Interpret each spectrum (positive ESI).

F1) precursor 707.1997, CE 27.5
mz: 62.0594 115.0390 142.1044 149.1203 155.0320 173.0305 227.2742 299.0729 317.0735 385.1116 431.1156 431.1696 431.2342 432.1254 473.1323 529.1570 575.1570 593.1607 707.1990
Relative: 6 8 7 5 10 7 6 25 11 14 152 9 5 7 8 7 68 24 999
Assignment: Best ion formula, uncertain: C27H40NaO20+.
Fragment ions: 115.0390: C5H7O3+; 155.0320: C5H8NaO4+; 299.0729: C11H16NaO8+; 431.1156: C16H24NaO12+; 431.1696: C21H28NaO8+; 529.1570: C23H29O14+; 575.1570: C22H32NaO16+; 707.1990: C27H40NaO20+ precursor

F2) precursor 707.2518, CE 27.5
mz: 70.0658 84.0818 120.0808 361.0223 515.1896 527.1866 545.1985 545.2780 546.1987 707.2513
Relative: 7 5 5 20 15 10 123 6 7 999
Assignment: [M+Na]+ of C32H44O16; a weak lead is Clemastanin B, COc1cc(CC2COC(c3ccc(OC4OC(CO)C(O)C(O)C4O)c(OC)c3)C2CO)ccc1OC1OC(CO)C(O)C(O)C1O or something close to it.
Fragment ions: 361.0223: C7H14NaO15+; 545.1985: C26H34NaO11+; 707.2513: C32H44NaO16+ precursor
Structure candidates for C32H44O16 [M+Na]+, most likely first: 0.49 Clemastanin B, COc1cc(CC2COC(c3ccc(OC4OC(CO)C(O)C(O)C4O)c(OC)c3)C2CO)ccc1OC1OC(CO)C(O)C(O)C1O; 0.51 not listed

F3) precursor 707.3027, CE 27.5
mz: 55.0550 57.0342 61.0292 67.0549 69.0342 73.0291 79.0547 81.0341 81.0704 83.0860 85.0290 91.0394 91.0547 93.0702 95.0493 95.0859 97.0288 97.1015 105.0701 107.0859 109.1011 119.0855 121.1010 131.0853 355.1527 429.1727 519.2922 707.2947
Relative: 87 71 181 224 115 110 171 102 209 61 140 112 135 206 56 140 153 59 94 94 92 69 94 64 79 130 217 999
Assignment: Low-mass fragments fit 131.0853 C10H11+, 121.1010 C9H13+, 119.0855 C9H11+, 109.1011 C8H13+, 107.0859 C8H11+, 105.0701 C8H9+, 97.1015 C7H13+, 97.0288 C5H5O2+, 95.0859 C7H11+, 95.0493 C6H7O+, 93.0702 C7H9+, 91.0547 C7H7+, 91.0394 C3H7O3+, 85.0290 C4H5O2+, 83.0860 C6H11+, 81.0704 C6H9+, 81.0341 C5H5O+, 79.0547 C6H7+, 73.0291 C3H5O2+, 69.0342 C4H5O+, 67.0549 C5H7+, 61.0292 C2H5O2+, 57.0342 C3H5O+, 55.0550 C4H7+. Candidate ion formulas, none certain: C34H47N2O14+ (100% of fragment height).

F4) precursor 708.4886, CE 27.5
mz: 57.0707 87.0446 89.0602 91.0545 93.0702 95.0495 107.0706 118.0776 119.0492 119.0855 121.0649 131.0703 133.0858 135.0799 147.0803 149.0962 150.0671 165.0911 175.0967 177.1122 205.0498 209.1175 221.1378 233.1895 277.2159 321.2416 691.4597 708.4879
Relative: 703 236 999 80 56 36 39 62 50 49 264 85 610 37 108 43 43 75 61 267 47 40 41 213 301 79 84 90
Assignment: Tentatively Octoxynol-11, CC(C)(C)CC(C)(C)c1ccc(OCCOCCOCCOCCOCCOCCOCCOCCOCCOCCOCCO)cc1 (C36H66O12, [M+NH4]+). Likely class: Benzene and substituted derivatives.
Fragment ions: 57.0707: C4H9+; 87.0446: C4H7O2+; 89.0602: C4H9O2+; 91.0545: C7H7+; 93.0702: C7H9+; 119.0492: C8H7O+; 119.0855: C9H11+; 121.0649: C8H9O+; 131.0703: C6H11O3+; 133.0858: C6H13O3+; 147.0803: C10H11O+; 149.0962: C10H13O+; 165.0911: C10H13O2+; 175.0967: C8H15O4+; 177.1122: C8H17O4+; 205.0498: C11H9O4+; 209.1175: C12H17O3+; 221.1378: C10H21O5+; 233.1895: C16H25O+; 277.2159: C18H29O2+; 321.2416: C20H33O3+; 708.4879: C36H70NO12+ precursor
Structure candidates for C36H66O12 [M+NH4]+, most likely first: 0.64 Octoxynol-11, CC(C)(C)CC(C)(C)c1ccc(OCCOCCOCCOCCOCCOCCOCCOCCOCCOCCOCCO)cc1; 0.03 CCCCCCCCc1ccc(OCCOCCOCCOCCOCCOCCOCCOCCOCCOCCOCCO)cc1; 0.33 not listed

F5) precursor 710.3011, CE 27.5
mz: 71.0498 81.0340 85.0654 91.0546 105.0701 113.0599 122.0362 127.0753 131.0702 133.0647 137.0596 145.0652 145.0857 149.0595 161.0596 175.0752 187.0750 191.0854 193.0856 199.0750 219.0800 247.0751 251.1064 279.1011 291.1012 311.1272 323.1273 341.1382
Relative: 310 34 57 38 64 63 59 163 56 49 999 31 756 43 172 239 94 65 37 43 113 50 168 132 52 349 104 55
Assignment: Ion C34H48NO15+, likely [M+NH4]+ of C34H44O15; structure open.
Fragment ions: 71.0498: C4H7O+; 85.0654: C5H9O+; 105.0701: C8H9+; 113.0599: C6H9O2+; 127.0753: C7H11O2+; 131.0702: C6H11O3+; 133.0647: C9H9O+; 137.0596: C8H9O2+; 145.0857: C7H13O3+; 149.0595: C9H9O2+; 161.0596: C10H9O2+; 175.0752: C11H11O2+; 187.0750: C12H11O2+; 191.0854: C15H11+; 199.0750: C13H11O2+; 219.0800: C16H11O+; 247.0751: C17H11O2+; 251.1064: C17H15O2+; 279.1011: C18H15O3+; 291.1012: C19H15O3+; 311.1272: C19H19O4+; 323.1273: C20H19O4+; 341.1382: C20H21O5+

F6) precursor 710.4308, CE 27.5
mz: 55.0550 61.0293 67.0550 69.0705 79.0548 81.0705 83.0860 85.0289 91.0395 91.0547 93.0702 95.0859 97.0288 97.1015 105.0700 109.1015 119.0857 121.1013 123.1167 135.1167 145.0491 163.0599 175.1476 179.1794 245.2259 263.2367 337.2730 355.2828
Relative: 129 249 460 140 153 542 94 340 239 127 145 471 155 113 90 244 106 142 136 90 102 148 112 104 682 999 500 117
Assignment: Low-mass fragments fit 135.1167 C10H15+, 123.1167 C9H15+, 121.1013 C9H13+, 119.0857 C9H11+, 109.1015 C8H13+, 105.0700 C8H9+, 97.1015 C7H13+, 97.0288 C5H5O2+, 95.0859 C7H11+, 93.0702 C7H9+, 91.0547 C7H7+, 91.0395 C3H7O3+, 85.0289 C4H5O2+, 83.0860 C6H11+, 81.0705 C6H9+, 79.0548 C6H7+, 69.0705 C5H9+, 67.0550 C5H7+, 61.0293 C2H5O2+, 55.0550 C4H7+. Candidate ion formulas, none certain: C34H64NO14+ (97% of fragment height).

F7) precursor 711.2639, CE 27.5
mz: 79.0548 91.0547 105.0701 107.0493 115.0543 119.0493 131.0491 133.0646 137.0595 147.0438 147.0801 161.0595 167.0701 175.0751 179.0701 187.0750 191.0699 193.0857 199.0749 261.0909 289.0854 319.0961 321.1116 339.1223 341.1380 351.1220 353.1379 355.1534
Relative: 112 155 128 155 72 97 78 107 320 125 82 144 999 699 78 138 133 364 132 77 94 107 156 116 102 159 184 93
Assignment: Best ion formula, uncertain: C37H43O14+.
Fragment ions: 79.0548: C6H7+; 91.0547: C7H7+; 105.0701: C8H9+; 107.0493: C7H7O+; 115.0543: C9H7+; 119.0493: C8H7O+; 131.0491: C9H7O+; 133.0646: C9H9O+; 137.0595: C8H9O2+; 147.0438: C9H7O2+; 147.0801: C10H11O+; 161.0595: C10H9O2+; 167.0701: C9H11O3+; 175.0751: C11H11O2+; 179.0701: C10H11O3+; 187.0750: C12H11O2+; 191.0699: C11H11O3+; 193.0857: C11H13O3+; 199.0749: C13H11O2+; 261.0909: C18H13O2+; 289.0854: C19H13O3+; 319.0961: C20H15O4+; 321.1116: C20H17O4+; 339.1223: C20H19O5+; 341.1380: C20H21O5+; 351.1220: C21H19O5+; 353.1379: C21H21O5+; 355.1534: C21H23O5+

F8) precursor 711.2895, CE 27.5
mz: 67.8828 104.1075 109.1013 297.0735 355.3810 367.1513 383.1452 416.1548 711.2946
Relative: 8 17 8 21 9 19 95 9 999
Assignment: Low-mass fragments fit 109.1013 C8H13+, 104.1075 C5H14NO+.

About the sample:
Study organism: Clematis chinensis
Instrument: Q Exactive
Data set: Reference metabolome of Clematis chinensis, several tissues, redundant spectra removed
